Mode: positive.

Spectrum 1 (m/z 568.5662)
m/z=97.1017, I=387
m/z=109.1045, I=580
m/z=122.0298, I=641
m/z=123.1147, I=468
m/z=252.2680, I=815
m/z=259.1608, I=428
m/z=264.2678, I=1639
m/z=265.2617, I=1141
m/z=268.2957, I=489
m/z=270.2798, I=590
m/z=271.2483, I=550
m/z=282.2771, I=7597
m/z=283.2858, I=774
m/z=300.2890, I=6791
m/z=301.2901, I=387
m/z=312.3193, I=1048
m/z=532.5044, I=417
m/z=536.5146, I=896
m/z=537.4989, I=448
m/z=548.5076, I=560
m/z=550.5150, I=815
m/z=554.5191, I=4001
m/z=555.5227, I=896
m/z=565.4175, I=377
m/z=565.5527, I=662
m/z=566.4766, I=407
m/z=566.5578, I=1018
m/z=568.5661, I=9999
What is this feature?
Composition C36H74NO3+; not identified further. A better scan would help confirm this. It comes off at 13.0 min.

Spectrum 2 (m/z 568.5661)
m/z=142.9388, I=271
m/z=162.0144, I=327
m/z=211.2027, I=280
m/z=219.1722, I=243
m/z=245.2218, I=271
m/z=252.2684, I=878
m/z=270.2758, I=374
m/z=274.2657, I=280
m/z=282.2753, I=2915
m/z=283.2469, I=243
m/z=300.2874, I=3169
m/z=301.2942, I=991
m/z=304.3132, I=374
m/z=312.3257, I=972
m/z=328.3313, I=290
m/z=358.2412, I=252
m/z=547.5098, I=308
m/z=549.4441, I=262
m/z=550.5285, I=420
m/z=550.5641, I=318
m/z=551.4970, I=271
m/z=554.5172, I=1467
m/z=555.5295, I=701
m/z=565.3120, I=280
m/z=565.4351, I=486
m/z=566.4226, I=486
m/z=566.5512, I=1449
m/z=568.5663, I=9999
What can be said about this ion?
Composition C36H74NO3+; not identified further. It comes off at 13.0 min.

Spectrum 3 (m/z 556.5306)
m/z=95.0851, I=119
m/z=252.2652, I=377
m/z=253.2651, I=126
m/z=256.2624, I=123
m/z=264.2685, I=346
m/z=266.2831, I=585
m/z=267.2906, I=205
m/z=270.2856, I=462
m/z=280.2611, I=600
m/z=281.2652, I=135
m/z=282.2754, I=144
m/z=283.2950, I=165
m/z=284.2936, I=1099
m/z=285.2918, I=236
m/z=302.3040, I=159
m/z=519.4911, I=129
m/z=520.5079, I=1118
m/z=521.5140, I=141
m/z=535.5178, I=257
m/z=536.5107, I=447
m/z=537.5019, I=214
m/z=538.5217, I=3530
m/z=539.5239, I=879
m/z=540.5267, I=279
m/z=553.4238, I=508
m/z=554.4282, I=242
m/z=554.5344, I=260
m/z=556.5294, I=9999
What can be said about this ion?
A weak lead: Cer 34:0;O3, C34H69NO4, [M+H]+. It comes off at 13.0 min.

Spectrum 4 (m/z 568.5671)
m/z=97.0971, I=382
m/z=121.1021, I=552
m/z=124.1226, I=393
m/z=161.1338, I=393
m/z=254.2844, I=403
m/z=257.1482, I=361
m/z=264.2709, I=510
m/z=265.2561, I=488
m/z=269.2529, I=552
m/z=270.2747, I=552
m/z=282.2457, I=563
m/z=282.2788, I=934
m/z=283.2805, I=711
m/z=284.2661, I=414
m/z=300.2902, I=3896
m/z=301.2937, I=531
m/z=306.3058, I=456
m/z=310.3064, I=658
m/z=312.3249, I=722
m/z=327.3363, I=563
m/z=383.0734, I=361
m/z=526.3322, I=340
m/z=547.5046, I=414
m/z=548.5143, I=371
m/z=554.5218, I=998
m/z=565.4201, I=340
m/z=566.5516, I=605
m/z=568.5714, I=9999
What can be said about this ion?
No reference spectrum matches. Tentative formulas, best first: C36H74NO3+ 0.19. Low-mass fragments fit 121.1021 C9H13+. It comes off at 13.1 min.

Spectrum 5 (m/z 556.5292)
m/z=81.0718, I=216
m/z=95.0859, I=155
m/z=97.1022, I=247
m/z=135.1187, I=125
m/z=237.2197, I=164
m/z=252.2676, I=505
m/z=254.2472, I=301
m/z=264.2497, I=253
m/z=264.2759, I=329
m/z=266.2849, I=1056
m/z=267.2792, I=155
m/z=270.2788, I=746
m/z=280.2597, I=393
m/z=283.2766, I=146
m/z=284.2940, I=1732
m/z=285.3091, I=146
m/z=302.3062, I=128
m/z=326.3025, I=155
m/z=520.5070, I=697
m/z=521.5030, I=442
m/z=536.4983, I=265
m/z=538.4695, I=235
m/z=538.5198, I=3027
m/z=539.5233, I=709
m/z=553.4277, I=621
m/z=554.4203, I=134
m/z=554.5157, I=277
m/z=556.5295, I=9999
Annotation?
C34H70NO4+; most likely C34H69NO4 as [M+H]+. No structure assigned. Likely class: Sphingolipids. Confidence 0.88. It comes off at 13.1 min.
Fragment ions: 556.5295 C34H70NO4+ precursor; 538.5198 C34H68NO3+; 520.5070 C34H66NO2+; 302.3062 C18H40NO2+; 284.2940 C18H38NO+; 270.2788 C17H36NO+; 266.2849 C18H36N+; 254.2472 C16H32NO+; 97.1022 C7H13+; 95.0859 C7H11+

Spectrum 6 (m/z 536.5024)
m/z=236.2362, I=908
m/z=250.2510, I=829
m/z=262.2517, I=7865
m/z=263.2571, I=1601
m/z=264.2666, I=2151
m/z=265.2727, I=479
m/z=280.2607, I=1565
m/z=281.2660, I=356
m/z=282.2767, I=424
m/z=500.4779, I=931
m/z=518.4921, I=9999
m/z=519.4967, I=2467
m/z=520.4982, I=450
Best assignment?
Composition C34H66NO3+; not identified further. A better scan would help confirm this. It comes off at 13.1 min.

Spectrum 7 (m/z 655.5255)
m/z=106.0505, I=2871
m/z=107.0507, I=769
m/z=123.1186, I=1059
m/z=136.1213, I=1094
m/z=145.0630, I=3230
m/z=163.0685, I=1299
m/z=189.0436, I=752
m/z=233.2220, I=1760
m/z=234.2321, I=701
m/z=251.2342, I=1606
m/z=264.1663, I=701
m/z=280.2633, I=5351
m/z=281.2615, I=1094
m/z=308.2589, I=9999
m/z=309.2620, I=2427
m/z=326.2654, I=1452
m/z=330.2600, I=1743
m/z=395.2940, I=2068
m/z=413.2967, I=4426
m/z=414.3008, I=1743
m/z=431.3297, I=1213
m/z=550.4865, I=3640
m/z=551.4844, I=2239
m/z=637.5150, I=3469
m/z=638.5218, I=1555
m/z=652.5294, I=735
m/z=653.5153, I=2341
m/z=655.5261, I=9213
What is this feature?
Likely NAGlySer 15:0/17:0, CCCCCCCCCCCCCCC(=O)OC(CCCCCCCC)CCCCCCCC(=O)NCC(=O)NC(CO)C(=O)O or a close isomer (C37H70N2O7, [M+H]+). It comes off at 13.1 min.

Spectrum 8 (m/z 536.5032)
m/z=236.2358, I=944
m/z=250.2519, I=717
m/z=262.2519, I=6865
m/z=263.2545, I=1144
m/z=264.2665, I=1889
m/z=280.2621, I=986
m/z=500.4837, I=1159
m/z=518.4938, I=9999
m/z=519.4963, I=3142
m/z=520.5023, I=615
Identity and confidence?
Composition C34H66NO3+; not identified further. A better scan would help confirm this. It comes off at 13.1 min.

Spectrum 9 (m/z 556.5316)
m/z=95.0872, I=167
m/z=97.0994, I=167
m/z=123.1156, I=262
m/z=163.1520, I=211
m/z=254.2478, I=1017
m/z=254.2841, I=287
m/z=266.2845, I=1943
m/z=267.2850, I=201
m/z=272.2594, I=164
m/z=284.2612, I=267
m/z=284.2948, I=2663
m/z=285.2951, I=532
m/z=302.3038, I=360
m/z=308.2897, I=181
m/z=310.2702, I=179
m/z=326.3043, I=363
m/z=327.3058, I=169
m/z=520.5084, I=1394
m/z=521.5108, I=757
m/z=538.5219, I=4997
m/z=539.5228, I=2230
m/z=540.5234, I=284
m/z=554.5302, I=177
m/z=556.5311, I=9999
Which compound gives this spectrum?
Probably Cer 34:0;O3, C34H69NO4, as [M+H]+. Confidence 0.86. It comes off at 13.2 min.
Fragment ions: 556.5311 C34H70NO4+ precursor; 538.5219 C34H68NO3+; 520.5084 C34H66NO2+; 326.3043 C20H40NO2+; 284.2948 C18H38NO+; 266.2845 C18H36N+; 254.2841 C17H36N+; 254.2478 C16H32NO+

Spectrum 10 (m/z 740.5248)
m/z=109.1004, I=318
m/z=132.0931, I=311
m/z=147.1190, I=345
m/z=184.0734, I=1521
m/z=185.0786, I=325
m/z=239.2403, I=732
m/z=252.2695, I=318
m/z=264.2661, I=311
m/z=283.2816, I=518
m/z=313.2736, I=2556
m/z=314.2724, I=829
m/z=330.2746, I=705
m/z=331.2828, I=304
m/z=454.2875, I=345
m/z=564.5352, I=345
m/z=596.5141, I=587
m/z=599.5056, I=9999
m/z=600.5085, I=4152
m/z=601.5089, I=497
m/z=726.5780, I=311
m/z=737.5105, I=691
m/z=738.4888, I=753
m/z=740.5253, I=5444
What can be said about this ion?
Composition C41H75NO8P+; not identified further. Likely class: Glycerophospholipids. A better scan would help confirm this. Confidence 0.91. It comes off at 13.2 min.
Fragment ions: 740.5253 C41H75NO8P+ precursor; 599.5056 C39H67O4+; 313.2736 C19H37O3+; 184.0734 C5H15NO4P+

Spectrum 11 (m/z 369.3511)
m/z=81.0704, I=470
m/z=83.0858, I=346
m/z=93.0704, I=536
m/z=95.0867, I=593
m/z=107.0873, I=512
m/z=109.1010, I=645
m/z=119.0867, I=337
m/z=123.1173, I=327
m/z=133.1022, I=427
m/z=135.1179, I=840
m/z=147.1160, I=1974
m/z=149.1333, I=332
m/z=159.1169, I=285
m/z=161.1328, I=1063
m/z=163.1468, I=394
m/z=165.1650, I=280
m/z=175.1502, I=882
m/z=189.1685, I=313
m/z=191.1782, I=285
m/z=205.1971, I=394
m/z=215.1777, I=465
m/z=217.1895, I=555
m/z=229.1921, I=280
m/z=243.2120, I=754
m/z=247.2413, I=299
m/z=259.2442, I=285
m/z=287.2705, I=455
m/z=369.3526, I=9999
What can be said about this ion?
Composition C27H45+; not identified further. A better scan would help confirm this. It comes off at 13.2 min.

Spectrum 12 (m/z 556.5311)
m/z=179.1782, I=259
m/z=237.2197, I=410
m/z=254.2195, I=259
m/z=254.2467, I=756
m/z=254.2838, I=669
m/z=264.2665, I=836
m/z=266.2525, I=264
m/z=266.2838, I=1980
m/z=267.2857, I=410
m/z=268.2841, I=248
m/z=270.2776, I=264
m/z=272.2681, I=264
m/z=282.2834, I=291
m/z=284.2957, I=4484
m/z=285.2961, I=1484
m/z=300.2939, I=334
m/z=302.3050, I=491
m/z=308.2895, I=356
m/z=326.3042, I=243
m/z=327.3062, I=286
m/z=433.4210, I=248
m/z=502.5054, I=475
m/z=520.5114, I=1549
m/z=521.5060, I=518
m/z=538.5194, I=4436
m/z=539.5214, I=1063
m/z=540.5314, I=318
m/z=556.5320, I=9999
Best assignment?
A weak lead: Cer 34:0;O3, C34H69NO4, [M+H]+. A better scan would help confirm this. Confidence 0.54. It comes off at 13.2 min.
Fragment ions: 556.5320 C34H70NO4+ precursor; 538.5194 C34H68NO3+; 520.5114 C34H66NO2+; 326.3042 C20H40NO2+; 302.3050 C18H40NO2+; 284.2957 C18H38NO+; 266.2838 C18H36N+; 254.2838 C17H36N+

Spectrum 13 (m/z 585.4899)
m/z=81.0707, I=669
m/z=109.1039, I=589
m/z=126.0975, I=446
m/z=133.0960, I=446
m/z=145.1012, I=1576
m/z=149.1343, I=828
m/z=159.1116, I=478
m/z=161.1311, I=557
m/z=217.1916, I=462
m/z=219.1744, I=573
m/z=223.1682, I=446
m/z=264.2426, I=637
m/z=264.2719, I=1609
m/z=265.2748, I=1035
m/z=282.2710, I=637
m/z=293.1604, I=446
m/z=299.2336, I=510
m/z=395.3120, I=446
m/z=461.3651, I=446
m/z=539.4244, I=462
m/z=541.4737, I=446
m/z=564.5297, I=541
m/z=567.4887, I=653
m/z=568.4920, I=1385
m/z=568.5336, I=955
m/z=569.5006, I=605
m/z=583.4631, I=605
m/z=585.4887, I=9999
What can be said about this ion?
Best ion formula, uncertain: C38H65O4+. A better scan would help confirm this. It comes off at 13.2 min.

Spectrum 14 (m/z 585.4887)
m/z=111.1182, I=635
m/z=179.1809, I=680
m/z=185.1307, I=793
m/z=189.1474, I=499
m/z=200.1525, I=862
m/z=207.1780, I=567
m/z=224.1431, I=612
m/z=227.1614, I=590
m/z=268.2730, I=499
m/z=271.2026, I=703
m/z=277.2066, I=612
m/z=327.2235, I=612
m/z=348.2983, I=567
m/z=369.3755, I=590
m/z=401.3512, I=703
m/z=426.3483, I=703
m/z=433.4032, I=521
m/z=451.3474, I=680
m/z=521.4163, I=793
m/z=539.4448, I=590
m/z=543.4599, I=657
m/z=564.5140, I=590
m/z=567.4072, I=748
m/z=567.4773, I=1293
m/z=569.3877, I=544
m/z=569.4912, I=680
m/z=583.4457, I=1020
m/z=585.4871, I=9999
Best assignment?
Best ion formula, uncertain: C38H65O4+. A better scan would help confirm this. It comes off at 13.2 min.

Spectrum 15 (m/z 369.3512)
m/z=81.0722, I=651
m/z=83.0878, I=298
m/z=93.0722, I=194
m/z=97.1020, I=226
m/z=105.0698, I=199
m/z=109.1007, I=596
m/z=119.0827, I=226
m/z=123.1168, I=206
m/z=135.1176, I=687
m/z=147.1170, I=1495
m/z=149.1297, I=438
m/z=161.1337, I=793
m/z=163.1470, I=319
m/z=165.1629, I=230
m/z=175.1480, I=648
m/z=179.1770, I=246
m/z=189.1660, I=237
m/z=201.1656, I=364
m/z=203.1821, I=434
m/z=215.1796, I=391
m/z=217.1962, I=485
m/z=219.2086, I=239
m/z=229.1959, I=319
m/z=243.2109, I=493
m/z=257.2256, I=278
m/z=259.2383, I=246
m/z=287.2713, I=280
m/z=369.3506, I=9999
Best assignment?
Tentatively 5-beta-cholestan-3-beta,6-beta-diol, CC(C)CCCC(C)C1CCC2C3CC(O)C4CC(O)CCC4(C)C3CCC12C or a related isomer (C27H48O2, [M+H-2H2O]+). Likely class: Steroids and steroid derivatives. Confidence 0.67. It comes off at 13.2 min.
Fragment ions: 369.3506 C27H45+ precursor; 257.2256 C19H29+; 243.2109 C18H27+; 229.1959 C17H25+; 217.1962 C16H25+; 215.1796 C16H23+; 175.1480 C13H19+; 161.1337 C12H17+; 147.1170 C11H15+; 135.1176 C10H15+; 123.1168 C9H15+; 109.1007 C8H13+; 105.0698 C8H9+; 97.1020 C7H13+
Chance of each structure: Cholesterol, CC(C)CCCC(C)C1CCC2C3CC=C4CC(O)CCC4(C)C3CCC12C as [M+H-H2O]+ 30%; 5-beta-cholestan-3-beta,6-beta-diol, CC(C)CCCC(C)C1CCC2C3CC(O)C4CC(O)CCC4(C)C3CCC12C as [M+H-2H2O]+ 5%; other 65%

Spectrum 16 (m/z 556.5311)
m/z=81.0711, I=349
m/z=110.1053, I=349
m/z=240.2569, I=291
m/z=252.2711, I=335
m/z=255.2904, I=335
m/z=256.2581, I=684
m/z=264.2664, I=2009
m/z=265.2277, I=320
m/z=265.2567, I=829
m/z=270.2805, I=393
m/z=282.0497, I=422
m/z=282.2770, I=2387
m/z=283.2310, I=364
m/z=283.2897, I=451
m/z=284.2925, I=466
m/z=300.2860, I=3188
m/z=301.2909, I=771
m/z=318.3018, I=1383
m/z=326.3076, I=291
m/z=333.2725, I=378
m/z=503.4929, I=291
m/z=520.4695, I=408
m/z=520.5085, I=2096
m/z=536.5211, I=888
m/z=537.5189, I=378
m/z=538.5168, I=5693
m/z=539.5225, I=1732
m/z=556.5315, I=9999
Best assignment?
Composition C34H70NO4+; not identified further. A better scan would help confirm this. It comes off at 13.2 min.

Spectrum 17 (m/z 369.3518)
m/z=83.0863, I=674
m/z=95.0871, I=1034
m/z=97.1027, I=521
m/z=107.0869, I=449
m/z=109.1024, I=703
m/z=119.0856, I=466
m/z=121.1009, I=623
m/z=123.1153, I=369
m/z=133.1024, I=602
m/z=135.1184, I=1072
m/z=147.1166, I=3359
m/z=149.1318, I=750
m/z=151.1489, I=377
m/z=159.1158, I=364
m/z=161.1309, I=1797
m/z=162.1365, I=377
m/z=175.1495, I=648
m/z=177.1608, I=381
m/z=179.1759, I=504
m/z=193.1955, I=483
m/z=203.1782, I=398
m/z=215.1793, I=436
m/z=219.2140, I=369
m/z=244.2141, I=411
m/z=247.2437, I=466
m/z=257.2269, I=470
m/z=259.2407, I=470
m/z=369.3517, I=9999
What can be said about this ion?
Likely Cholesterol, CC(C)CCCC(C)C1CCC2C3CC=C4CC(O)CCC4(C)C3CCC12C or a close isomer (C27H46O, [M+H-H2O]+). A better scan would help confirm this. Confidence 0.77. It comes off at 13.2 min.
Fragment ions: 369.3517 C27H45+ precursor; 257.2269 C19H29+; 247.2437 C18H31+; 215.1793 C16H23+; 193.1955 C14H25+; 151.1489 C11H19+; 149.1318 C11H17+; 147.1166 C11H15+; 133.1024 C10H13+; 121.1009 C9H13+; 119.0856 C9H11+; 109.1024 C8H13+; 83.0863 C6H11+
Chance of each structure: Cholesterol, CC(C)CCCC(C)C1CCC2C3CC=C4CC(O)CCC4(C)C3CCC12C as [M+H-H2O]+ 24%; CCCCCCC(C)C1CCC2C3CC=C4CC(O)CCC4(C)C3CCC12C as [M+H-H2O]+ 8%; CC(C)=CCCC(C)C1CCC2C3CC=C4CCCCC4(C)C3CCC12C as [M+H]+ 6%; 5-beta-cholestan-3-beta,6-beta-diol, CC(C)CCCC(C)C1CCC2C3CC(O)C4CC(O)CCC4(C)C3CCC12C as [M+H-2H2O]+ 5%; CC(CCC(C)(C)C)C1CCC2C3CC=C4CC(O)CCC4(C)C3CCC12C as [M+H-H2O]+ 4%; other 53%

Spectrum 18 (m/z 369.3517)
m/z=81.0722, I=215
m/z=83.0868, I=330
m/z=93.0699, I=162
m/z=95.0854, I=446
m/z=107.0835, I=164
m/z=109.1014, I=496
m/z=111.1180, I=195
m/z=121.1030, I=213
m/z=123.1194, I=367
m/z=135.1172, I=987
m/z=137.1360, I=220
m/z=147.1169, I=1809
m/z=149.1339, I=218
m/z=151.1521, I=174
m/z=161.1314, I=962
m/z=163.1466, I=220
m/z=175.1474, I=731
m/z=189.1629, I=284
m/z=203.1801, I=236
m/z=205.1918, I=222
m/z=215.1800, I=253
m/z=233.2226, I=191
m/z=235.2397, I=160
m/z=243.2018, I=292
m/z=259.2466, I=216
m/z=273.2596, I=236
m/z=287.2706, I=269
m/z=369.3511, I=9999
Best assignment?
Composition C27H45+; not identified further. A better scan would help confirm this. It comes off at 13.2 min.

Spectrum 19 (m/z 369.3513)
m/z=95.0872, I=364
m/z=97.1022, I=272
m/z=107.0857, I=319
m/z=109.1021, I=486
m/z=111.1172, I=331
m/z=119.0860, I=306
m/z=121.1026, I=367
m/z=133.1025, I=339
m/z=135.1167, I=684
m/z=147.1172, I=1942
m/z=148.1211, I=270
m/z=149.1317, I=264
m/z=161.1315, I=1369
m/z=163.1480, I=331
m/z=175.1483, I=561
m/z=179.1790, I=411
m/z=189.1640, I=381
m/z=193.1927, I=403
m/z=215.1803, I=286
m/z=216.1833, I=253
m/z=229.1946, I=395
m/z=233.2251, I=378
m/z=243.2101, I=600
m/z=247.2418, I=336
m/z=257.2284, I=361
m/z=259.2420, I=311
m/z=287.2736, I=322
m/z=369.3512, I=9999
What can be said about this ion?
[M+H-H2O]+ of C27H46O; best candidate, uncertain: Cholesterol, CC(C)CCCC(C)C1CCC2C3CC=C4CC(O)CCC4(C)C3CCC12C. Likely class: Steroids and steroid derivatives. Confidence 0.60. It comes off at 13.2 min.
Fragment ions: 369.3512 C27H45+ precursor; 287.2736 C21H35+; 259.2420 C19H31+; 247.2418 C18H31+; 243.2101 C18H27+; 229.1946 C17H25+; 215.1803 C16H23+; 189.1640 C14H21+; 179.1790 C13H23+; 175.1483 C13H19+; 163.1480 C12H19+; 147.1172 C11H15+; 135.1167 C10H15+; 119.0860 C9H11+; 111.1172 C8H15+; 109.1021 C8H13+; 107.0857 C8H11+; 97.1022 C7H13+
Chance of each structure for C27H46O [M+H-H2O]+: Cholesterol, CC(C)CCCC(C)C1CCC2C3CC=C4CC(O)CCC4(C)C3CCC12C 60%; other 40%

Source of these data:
Source: Mus musculus
Mass spectrometer: maXis
Preparation in this study: Feces extracted with ethanol-water (9:1), sulfadimethoxine internal standard; reverse-phase C18 LC-MS, ESI positive, maXis Impact HD.
Study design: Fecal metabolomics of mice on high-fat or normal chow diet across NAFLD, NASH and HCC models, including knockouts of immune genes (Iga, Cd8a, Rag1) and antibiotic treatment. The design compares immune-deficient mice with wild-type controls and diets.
This injection: antibiotics: none; strain: FVB; method: reverse phase C18, ESI positive, maXis Impact HD; treatment: high-fat diet; time: 5 months; health: NASH driven HCC, TGFbrko; extract: ethanol-water (9:1); material: feces
Project: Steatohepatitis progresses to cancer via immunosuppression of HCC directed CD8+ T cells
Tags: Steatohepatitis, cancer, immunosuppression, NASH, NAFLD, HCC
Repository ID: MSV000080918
